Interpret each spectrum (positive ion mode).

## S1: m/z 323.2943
323.2925; 999 "C21H39O2+ (precursor)" | 305.2957; 729 | 165.1635; 102 "C12H21+" | 163.1478; 93 "C12H19+" | 155.1065; 97 "C9H15O2+" | 151.1480; 151 "C11H19+" | 149.1323; 113 "C11H17+" | 137.1323; 209 "C10H17+" | 137.0959; 128 "C9H13O+" | 135.1167; 164 "C10H15+" | 125.0959; 79 "C8H13O+" | 123.1168; 477 "C9H15+" | 123.0806; 89 "C8H11O+" | 121.1011; 224 "C9H13+" | 113.0596; 153 "C6H9O2+" | 111.1168; 152 "C8H15+" | 111.0804; 106 "C7H11O+" | 109.1012; 555 "C8H13+" | 107.0855; 129 "C8H11+" | 97.1012; 259 "C7H13+" | 97.0648; 79 "C6H9O+" | 95.0856; 537 "C7H11+"
What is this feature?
Best ion formula, uncertain: C21H39O2+. This scan alone may not settle the call. Observed at 1511 s.

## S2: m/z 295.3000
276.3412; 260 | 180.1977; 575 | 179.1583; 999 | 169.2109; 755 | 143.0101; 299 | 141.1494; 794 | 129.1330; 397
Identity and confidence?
Best ion formula, uncertain: C20H39O+. This scan alone may not settle the call. Much of the strong signal is not assigned to this ion. Observed at 1512 s.

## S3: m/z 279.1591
261.2574; 52 | 149.0232; 999 "C8H5O3+" | 125.0961; 46 "C8H13O+" | 123.1168; 41 "C9H15+" | 109.1013; 46 "C8H13+" | 97.1010; 53 "C7H13+" | 95.0856; 44 "C7H11+"
Annotation?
C16H23O4+; most likely C16H22O4 as [M+H]+. No structure assigned. Class: Benzene and substituted derivatives. Observed at 1513 s.
Chance of each structure for C16H22O4 [M+H]+: Dibutyl phthalate, CCCCOC(=O)c1ccccc1C(=O)OCCCC 30%; Diisobutyl phthalate, CC(C)COC(=O)c1ccccc1C(=O)OCC(C)C 7%; MEHP, CCCCC(CC)COC(=O)c1ccccc1C(=O)O 5%; none of these 58%

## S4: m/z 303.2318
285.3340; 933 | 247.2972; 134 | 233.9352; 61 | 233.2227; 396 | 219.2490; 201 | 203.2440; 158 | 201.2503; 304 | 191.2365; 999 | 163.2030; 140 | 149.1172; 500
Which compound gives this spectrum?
Composition C20H31O2+; not identified further. This scan alone may not settle the call. Much of the strong signal is not assigned to this ion. Observed at 1514 s.

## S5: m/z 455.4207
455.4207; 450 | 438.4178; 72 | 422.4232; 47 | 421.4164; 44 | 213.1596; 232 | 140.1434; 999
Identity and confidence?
Small ions: 140.1434 C9H18N+. Tentative formulas, best first: C27H55N2O3+ (score 0.23, explains 100%). Observed at 1514 s.

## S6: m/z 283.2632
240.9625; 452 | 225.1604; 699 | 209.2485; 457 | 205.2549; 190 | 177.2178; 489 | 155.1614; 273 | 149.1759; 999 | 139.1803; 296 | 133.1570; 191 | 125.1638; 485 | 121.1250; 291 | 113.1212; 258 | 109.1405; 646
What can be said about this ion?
Composition C18H35O2+; not identified further. This scan alone may not settle the call. Much of the strong signal is not assigned to this ion. Observed at 1518 s.

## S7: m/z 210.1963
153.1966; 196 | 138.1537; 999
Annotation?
Composition C12H24N3+; not identified further. This scan alone may not settle the call. Much of the strong signal is not assigned to this ion. Observed at 1519 s.

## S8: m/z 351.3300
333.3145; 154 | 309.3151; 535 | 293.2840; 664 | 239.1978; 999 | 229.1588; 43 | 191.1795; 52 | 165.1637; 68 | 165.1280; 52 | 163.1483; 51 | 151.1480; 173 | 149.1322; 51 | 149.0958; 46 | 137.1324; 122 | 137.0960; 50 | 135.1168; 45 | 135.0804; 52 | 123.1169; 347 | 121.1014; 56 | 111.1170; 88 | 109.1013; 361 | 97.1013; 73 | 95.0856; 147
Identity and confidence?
Small ions: 151.1480 C11H19+, 149.1322 C11H17+, 137.1324 C10H17+, 123.1169 C9H15+, 121.1014 C9H13+, 111.1170 C8H15+, 109.1013 C8H13+, 97.1013 C7H13+, 95.0856 C7H11+. Observed at 1532 s.

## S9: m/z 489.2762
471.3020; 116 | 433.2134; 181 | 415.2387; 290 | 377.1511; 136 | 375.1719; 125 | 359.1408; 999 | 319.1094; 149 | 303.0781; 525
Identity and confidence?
Neutral losses: C4H8 to 433.2134. Tentative formulas, best first: C28H42O5P+ (score 0.17, explains 93%). Observed at 1537 s.

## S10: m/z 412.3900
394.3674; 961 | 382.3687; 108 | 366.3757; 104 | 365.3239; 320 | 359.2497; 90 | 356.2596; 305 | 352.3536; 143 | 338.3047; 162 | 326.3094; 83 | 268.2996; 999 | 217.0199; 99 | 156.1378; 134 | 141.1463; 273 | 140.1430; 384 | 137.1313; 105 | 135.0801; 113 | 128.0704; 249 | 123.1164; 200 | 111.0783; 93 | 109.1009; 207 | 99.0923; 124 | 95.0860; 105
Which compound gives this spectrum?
Small ions: 140.1430 C9H18N+, 123.1164 C9H15+, 109.1009 C8H13+, 99.0923 C5H11N2+, 95.0860 C7H11+. Observed at 1541 s.

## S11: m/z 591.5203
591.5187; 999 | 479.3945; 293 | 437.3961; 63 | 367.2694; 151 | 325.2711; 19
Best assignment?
Likely inorganic or metal-containing ion. This scan alone may not settle the call. Observed at 1542 s.

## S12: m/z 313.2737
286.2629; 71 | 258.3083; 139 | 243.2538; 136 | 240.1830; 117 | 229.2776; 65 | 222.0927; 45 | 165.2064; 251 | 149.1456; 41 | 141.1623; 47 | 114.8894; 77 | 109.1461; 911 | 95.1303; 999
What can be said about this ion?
Composition C19H37O3+; not identified further. This scan alone may not settle the call. Much of the strong signal is not assigned to this ion. Observed at 1550 s.

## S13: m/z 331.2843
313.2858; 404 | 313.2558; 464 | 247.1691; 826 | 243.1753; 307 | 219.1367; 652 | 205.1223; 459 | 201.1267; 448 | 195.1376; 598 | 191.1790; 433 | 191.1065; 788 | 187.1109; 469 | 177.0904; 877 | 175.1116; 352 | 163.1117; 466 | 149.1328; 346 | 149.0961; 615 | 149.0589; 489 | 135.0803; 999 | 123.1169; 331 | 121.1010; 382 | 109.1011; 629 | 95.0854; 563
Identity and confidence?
C19H39O4+; most likely C19H38O4 as [M+H]+. No structure assigned. Observed at 1550 s.

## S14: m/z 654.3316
652.7170; 52 | 623.5277; 79 | 622.0035; 49 | 620.4240; 60 | 577.6931; 55 | 542.4407; 77 | 469.0249; 57 | 388.7194; 49 | 373.1699; 63 "C18H31O4P2+" | 354.1876; 75 | 353.1815; 82 | 311.2845; 669 | 310.2815; 999 | 309.2782; 732 "C20H37O2+" | 283.2628; 408 "C18H35O2+" | 161.1860; 51 | 140.1431; 167 | 133.0854; 78 | 117.0548; 136 "C5H9O3+" | 116.1072; 68 | 115.1166; 50 | 109.1012; 54 "C8H13+"
Which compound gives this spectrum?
Best ion formula, uncertain: C33H54NO8P2+. This ion alone may not settle the call. Observed at 1556 s.

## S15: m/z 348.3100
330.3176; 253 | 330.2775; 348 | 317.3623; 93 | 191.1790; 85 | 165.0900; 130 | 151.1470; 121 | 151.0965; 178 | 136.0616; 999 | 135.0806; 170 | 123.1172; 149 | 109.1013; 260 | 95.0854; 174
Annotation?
Tentative formulas, best first: C19H42NO4+ (score 0.82, explains 85%). Assuming C19H42NO4+: fragments: 191.1790 C14H23+, 151.1470 C11H19+, 151.0965 C6H15O4+, 135.0806 C9H11O+, 123.1172 C9H15+, 109.1013 C8H13+, 95.0854 C7H11+. Observed at 1557 s.

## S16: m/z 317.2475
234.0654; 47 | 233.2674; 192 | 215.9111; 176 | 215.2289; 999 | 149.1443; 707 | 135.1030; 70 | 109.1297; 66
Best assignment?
Composition C21H33O2+; not identified further. This scan alone may not settle the call. Much of the strong signal is not assigned to this ion. Observed at 1562 s.

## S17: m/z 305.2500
305.2462; 999 "C20H33O2+ (precursor)" | 287.2369; 44 "C20H31O+ (H2O lost)" | 235.1689; 34 "C15H23O2+ (C5H10 lost)" | 231.1742; 38 "C16H23O+ (C4H10O lost)" | 221.1536; 23 "C14H21O2+ (C6H12 lost)" | 217.1584; 72 "C15H21O+ (C5H12O lost)" | 203.1428; 154 "C14H19O+" | 193.1220; 35 "C12H17O2+" | 189.1268; 39 "C13H17O+" | 179.1064; 37 "C11H15O2+" | 177.1269; 24 "C12H17O+" | 175.1116; 342 "C12H15O+" | 165.0909; 311 "C10H13O2+" | 163.1114; 39 "C11H15O+" | 161.0959; 75 "C11H13O+" | 151.0753; 292 "C9H11O2+" | 149.0959; 102 "C10H13O+" | 147.0805; 31 "C10H11O+" | 135.0804; 362 "C9H11O+" | 123.1168; 27 "C9H15+" | 109.1012; 60 "C8H13+" | 95.0858; 31 "C7H11+"
What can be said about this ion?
Best ion formula, uncertain: C20H33O2+. Observed at 1564 s.

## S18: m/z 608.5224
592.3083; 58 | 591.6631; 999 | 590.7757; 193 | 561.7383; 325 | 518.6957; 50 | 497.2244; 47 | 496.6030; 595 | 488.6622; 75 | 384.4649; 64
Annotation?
Likely inorganic or metal-containing ion. This scan alone may not settle the call. Observed at 1565 s.

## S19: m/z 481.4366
463.4180; 149 | 425.2823; 254 | 425.2224; 135 | 401.2471; 228 | 397.2845; 382 | 341.2215; 181 | 229.0982; 227 | 169.1701; 230 "C10H21N2+" | 149.0598; 330 "C9H9O2+" | 140.1435; 999 "C9H18N+" | 139.0724; 227 | 138.1272; 141 "C9H16N+" | 137.1327; 144 "C10H17+" | 135.0806; 225 "C9H11O+" | 123.1168; 601 "C9H15+" | 123.0807; 157 "C8H11O+" | 123.0420; 158 | 111.1166; 134 "C8H15+" | 109.1015; 358 "C8H13+" | 104.1068; 238 "C5H14NO+" | 97.1011; 178 "C7H13+" | 95.0856; 211 "C7H11+"
Annotation?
Best ion formula, uncertain: C29H57N2O3+. This ion alone may not settle the call. Observed at 1565 s.

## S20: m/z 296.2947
296.2945; 999 "C19H38NO+ (precursor)" | 278.2829; 11 "C19H36N+ (H2O lost)" | 254.2473; 30 "C16H32NO+ (C3H6 lost)" | 240.2318; 59 "C15H30NO+ (C4H8 lost)" | 226.2161; 84 "C14H28NO+ (C5H10 lost)" | 212.2004; 88 "C13H26NO+ (C6H12 lost)" | 198.1850; 101 "C12H24NO+ (C7H14 lost)" | 184.1692; 94 "C11H22NO+" | 170.1537; 95 "C10H20NO+" | 156.1382; 102 "C9H18NO+" | 142.1225; 65 "C8H16NO+" | 139.1476; 15 "C10H19+" | 128.1070; 65 "C7H14NO+" | 125.1324; 72 "C9H17+" | 114.0914; 38 "C6H12NO+" | 111.1169; 209 "C8H15+" | 109.1007; 12 "C8H13+" | 100.0756; 12 "C5H10NO+" | 97.1013; 283 "C7H13+" | 95.0855; 18 "C7H11+"
Identity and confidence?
C19H38NO+; most likely C19H37NO as [M+H]+. No structure assigned. Observed at 1568 s.

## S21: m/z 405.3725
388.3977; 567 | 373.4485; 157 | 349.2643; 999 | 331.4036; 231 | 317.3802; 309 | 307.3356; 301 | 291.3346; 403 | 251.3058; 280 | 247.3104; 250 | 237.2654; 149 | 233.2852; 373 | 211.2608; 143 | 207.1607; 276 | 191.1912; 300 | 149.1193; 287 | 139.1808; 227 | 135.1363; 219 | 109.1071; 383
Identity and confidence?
Best ion formula, uncertain: C27H49O2+. This scan alone may not settle the call. Much of the strong signal is not assigned to this ion. Observed at 1571 s.

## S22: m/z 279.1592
261.2573; 52 | 149.0233; 999 "C8H5O3+" | 123.1171; 46 "C9H15+" | 111.0802; 49 "C7H11O+" | 109.1011; 44 "C8H13+" | 97.1013; 41 "C7H13+"
Annotation?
C16H23O4+; most likely C16H22O4 as [M+H]+. No structure assigned. Class: Benzene and substituted derivatives. Observed at 1573 s.
Chance of each structure for C16H22O4 [M+H]+: Diisobutyl phthalate, CC(C)COC(=O)c1ccccc1C(=O)OCC(C)C 17%; Dibutyl phthalate, CCCCOC(=O)c1ccccc1C(=O)OCCCC 12%; Octyl hydrogen phthalate, CCCCCCCCOC(=O)c1ccccc1C(=O)O 8%; MEHP, CCCCC(CC)COC(=O)c1ccccc1C(=O)O 4%; none of these 59%

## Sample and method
Organism or sample type: Homo sapiens
Mass spectrometer: LTQ Orbitrap Velos
This injection: time: 36 h; material: primary human airway epithelial cells; treatment: mock infection; method: lipidomics LC-MS/MS positive mode, HSS T3 column, LTQ Orbitrap Velos
Data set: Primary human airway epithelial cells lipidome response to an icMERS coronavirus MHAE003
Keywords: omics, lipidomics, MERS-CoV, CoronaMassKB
